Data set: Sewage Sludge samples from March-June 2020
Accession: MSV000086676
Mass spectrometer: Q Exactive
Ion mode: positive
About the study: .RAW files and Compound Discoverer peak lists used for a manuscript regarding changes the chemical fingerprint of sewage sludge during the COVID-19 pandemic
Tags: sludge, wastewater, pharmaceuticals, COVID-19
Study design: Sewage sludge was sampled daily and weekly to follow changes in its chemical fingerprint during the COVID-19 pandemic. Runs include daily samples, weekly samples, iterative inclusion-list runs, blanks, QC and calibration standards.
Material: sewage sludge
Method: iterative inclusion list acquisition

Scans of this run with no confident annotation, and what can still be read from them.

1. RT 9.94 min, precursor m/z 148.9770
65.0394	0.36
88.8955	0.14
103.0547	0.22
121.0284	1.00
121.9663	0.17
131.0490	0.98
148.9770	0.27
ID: Reads as inorganic or metal-containing ion. A better scan would help confirm this. (p = 0.70)

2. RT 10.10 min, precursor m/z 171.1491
55.0551	0.08 <C4H7+>
69.0708	0.07 <C5H9+>
71.9715	0.05
72.0452	0.47 <C3H6NO+>
83.0862	0.22 <C6H11+>
89.0715	0.57 <C3H9N2O+>
107.0861	0.09 <C8H11+>
135.1166	0.07
136.9790	0.05
153.1276	0.09
171.1491	1.00 <C9H19N2O+ precursor>
ID: Ion C9H19N2O+, likely [M+H]+ of C9H18N2O; structure open. (p = 0.87).
Possible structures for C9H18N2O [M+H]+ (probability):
  3-Cyclohexyl-1,1-dimethylurea, CN(C)C(=O)NC1CCCCC1: 0.27
  not listed: 0.73

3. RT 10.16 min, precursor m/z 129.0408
55.0551	0.08
75.8839	0.04
83.0862	0.08
86.0354	0.27
87.0196	0.25 <C2H3N2O2+>
87.0381	0.04
101.0604	0.04
123.9657	0.05
129.0408	1.00 <C3H5N4O2+ precursor>
ID: Tentatively Terbuthylazine-TP MT24 (LM1), Nc1nc(O)nc(O)n1 or a related isomer (C3H4N4O2, [M+H]+). (p = 0.64).
Possible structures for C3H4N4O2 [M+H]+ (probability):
  Terbuthylazine-TP MT24 (LM1), Nc1nc(O)nc(O)n1: 0.45
  N=c1nc(O)ncn1O (in silico): 0.03
  not listed: 0.52

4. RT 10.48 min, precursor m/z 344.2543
72.0816	0.47 <C4H10N+>
86.0970	1.00 <C5H12N+>
170.8433	0.04
185.1649	0.35 <C10H21N2O+>
199.1805	0.06 <C11H23N2O+>
213.1601	0.20 <C11H21N2O2+>
ID: Tentatively Val-Leu-Ile, CCC(C)C(NC(=O)C(CC(C)C)NC(=O)C(N)C(C)C)C(=O)O or a related isomer (C17H33N3O4, [M+H]+). (p = 0.52).
Possible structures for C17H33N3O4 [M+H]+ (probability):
  Val-Ile-Ile, CCC(C)C(NC(=O)C(NC(=O)C(N)C(C)C)C(C)CC)C(=O)O: 0.06
  Val-Ile-Leu, CCC(C)C(NC(=O)C(N)C(C)C)C(=O)NC(CC(C)C)C(=O)O: 0.04
  Val-Leu-Ile, CCC(C)C(NC(=O)C(CC(C)C)NC(=O)C(N)C(C)C)C(=O)O: 0.03
  not listed: 0.87

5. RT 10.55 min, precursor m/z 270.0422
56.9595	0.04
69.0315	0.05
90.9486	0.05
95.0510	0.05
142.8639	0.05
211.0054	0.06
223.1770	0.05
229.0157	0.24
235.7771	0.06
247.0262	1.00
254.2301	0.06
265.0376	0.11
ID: Reads as metal adduct ion. (p = 0.51)

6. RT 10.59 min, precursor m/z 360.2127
86.0971	0.58 <C5H12N+>
88.0399	0.07 <C3H6NO2+>
111.0257	0.05
156.1021	0.10 <C8H14NO2+>
183.1127	0.06 <C9H15N2O2+>
201.1234	1.00 <C9H17N2O3+>
229.1181	0.24 <C10H17N2O4+>
296.1974	0.05 <C15H26N3O3+>
296.8065	0.05
ID: Tentatively Asp-Leu-Ile, CCC(C)C(NC(=O)C(CC(C)C)NC(=O)C(N)CC(=O)O)C(=O)O or a related isomer (C16H29N3O6, [M+H]+). (p = 0.51).
Possible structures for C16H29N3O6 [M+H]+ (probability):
  Asp-Ile-Ile, CCC(C)C(NC(=O)C(NC(=O)C(N)CC(=O)O)C(C)CC)C(=O)O: 0.11
  Asp-Leu-Ile, CCC(C)C(NC(=O)C(CC(C)C)NC(=O)C(N)CC(=O)O)C(=O)O: 0.08
  Asp-Leu-Leu, CC(C)CC(NC(=O)C(CC(C)C)NC(=O)C(N)CC(=O)O)C(=O)O: 0.07
  Asp-Ile-Leu, CCC(C)C(NC(=O)C(N)CC(=O)O)C(=O)NC(CC(C)C)C(=O)O: 0.07
  not listed: 0.67

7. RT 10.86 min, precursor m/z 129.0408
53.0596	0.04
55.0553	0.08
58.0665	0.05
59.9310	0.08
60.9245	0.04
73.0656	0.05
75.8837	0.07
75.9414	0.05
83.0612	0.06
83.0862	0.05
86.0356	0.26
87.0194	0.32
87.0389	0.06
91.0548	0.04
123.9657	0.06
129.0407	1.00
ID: Tentatively Terbuthylazine-TP MT24 (LM1), Nc1nc(O)nc(O)n1 or a related isomer (C3H4N4O2, [M+H]+).

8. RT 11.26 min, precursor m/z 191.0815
75.9231	0.03
103.0548	0.07 <C8H7+>
103.9219	0.02
118.0652	0.15 <C8H8N+>
120.0810	1.00 <C8H10N+>
130.0654	0.09 <C9H8N+>
130.9247	0.06
146.0598	0.13 <C9H8NO+>
146.9557	0.03
164.9666	0.07
173.0713	0.03
174.0549	0.02
191.0815	0.08 <C10H11N2O2+ precursor>
ID: Ion C10H11N2O2+, likely [M+H]+ of C10H10N2O2; structure open. (p = 0.85).
Possible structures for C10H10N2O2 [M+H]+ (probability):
  5-benzylhydantoin, O=C1NC(=O)C(Cc2ccccc2)N1: 0.36
  not listed: 0.64

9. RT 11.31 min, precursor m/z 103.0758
53.0032	0.04
57.0344	0.21 <C3H5O+>
57.0708	0.42 <C4H9+>
59.0500	0.14 <C3H7O+>
60.0452	0.18
61.0293	0.89 <C2H5O2+>
75.8849	0.06
75.9235	0.05
85.0654	0.23 <C5H9O+>
87.0448	0.06 <C4H7O2+>
103.0758	1.00 <C5H11O2+ precursor>
ID: Ion C5H11O2+, likely [M+H]+ of C5H10O2; structure open. (p = 0.88).
Possible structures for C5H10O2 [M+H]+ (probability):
  2,4-dimethyloxetan-2-ol, CC1CC(C)(O)O1: 0.09
  Isopropyl acetate, CC(=O)OC(C)C: 0.03
  not listed: 0.88

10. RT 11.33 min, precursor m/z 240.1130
67.9068	0.05
218.2642	0.06
223.1103	1.00 <C14H13N3+•>
240.1125	0.48 <C14H14N3O+ precursor>
ID: Ion C14H14N3O+, likely [M+H]+ of C14H13N3O; structure open. (p = 0.85)

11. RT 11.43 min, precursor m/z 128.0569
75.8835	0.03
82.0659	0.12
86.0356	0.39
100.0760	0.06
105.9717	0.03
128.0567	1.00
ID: Likely Ammeline, Nc1nc(N)nc(O)n1 (C3H5N5O, [M+H]+). (p = 0.76).
Possible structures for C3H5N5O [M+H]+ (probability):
  Ammeline, Nc1nc(N)nc(O)n1: 0.76
  not listed: 0.24

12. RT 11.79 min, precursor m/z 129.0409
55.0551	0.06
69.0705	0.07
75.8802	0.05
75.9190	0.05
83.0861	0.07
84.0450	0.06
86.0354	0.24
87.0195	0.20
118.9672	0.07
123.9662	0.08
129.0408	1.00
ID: Tentatively Terbuthylazine-TP MT24 (LM1), Nc1nc(O)nc(O)n1 or a related isomer (C3H4N4O2, [M+H]+).

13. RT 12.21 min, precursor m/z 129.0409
55.0553	0.02
59.0499	0.01
59.9310	0.05
83.0610	0.02
83.0858	0.01
86.0356	0.31
87.0196	0.30 <C2H3N2O2+>
92.0116	0.02
94.8806	0.01
118.9672	0.03
123.9658	0.02
129.0408	1.00 <C3H5N4O2+ precursor>
ID: Tentatively Terbuthylazine-TP MT24 (LM1), Nc1nc(O)nc(O)n1 or a related isomer (C3H4N4O2, [M+H]+). (p = 0.66).
Possible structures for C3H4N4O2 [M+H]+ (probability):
  Terbuthylazine-TP MT24 (LM1), Nc1nc(O)nc(O)n1: 0.37
  N=c1nc(O)ncn1O (in silico): 0.03
  not listed: 0.60

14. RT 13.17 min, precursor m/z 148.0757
84.0451	0.15 <C4H6NO+>
88.0765	0.05
102.0553	0.04
106.0655	0.09 <C7H8N+>
120.0811	0.03 <C8H10N+>
130.0293	0.16
130.0500	0.05
130.0651	0.05 <C9H8N+>
148.0756	1.00 <C9H10NO+ precursor>
ID: Ion C9H10NO+, likely [M+H]+ of C9H9NO; structure open. (p = 0.75).
Possible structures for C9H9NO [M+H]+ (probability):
  Indole-3-carbinol, OCc1c[nH]c2ccccc12: 0.24
  O=C1CCc2ccccc2N1: 0.12
  1,4-dihydroquinolin-3-ol, OC1=CNc2ccccc2C1: 0.04
  2,3-dihydro-1H-quinolin-4-one, O=C1CCNc2ccccc21: 0.04
  not listed: 0.56

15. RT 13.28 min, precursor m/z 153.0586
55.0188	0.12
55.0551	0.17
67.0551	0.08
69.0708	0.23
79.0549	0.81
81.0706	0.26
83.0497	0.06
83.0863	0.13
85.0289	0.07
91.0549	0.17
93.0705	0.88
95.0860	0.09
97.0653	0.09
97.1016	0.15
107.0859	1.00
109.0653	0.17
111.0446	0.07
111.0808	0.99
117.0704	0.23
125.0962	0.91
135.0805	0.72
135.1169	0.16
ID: Unknown.
